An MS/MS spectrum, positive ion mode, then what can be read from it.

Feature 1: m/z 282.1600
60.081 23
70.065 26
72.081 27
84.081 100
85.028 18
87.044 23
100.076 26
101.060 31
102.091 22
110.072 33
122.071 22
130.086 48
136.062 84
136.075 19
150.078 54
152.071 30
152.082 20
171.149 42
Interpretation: Low-mass fragments fit 136.075 C8H10NO+, 122.071 C6H8N3+, 102.091 C5H12NO+, 100.076 C5H10NO+, 84.081 C5H10N+, 72.081 C4H10N+, 70.065 C4H8N+, 60.081 C3H10N+. Commonly read as 136.075 (tyrosine immonium), 84.081 (lysine or pipecolate immonium), 70.065 (proline immonium), though other structures fit. Retention time: 0.3 min.

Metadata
Organism: Mus musculus
Mass spectrometer: Q Exactive
Study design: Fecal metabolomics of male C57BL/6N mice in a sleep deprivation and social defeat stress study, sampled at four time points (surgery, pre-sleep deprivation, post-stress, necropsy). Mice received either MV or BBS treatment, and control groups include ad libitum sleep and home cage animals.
Sample: treatment: BBS (control); sleep: ad libitum; strain: C57BL/6N; time: surgery; method: C18 reverse phase, positive mode, Q Exactive; material: stool; latitude and longitude as deposited: 42.06 N, 87.67 W; extract: methanol-water (1:1)
Project: ONR Primary - Stool
Tags: sleep, GNPS, ONR, Stool, Metabolomics
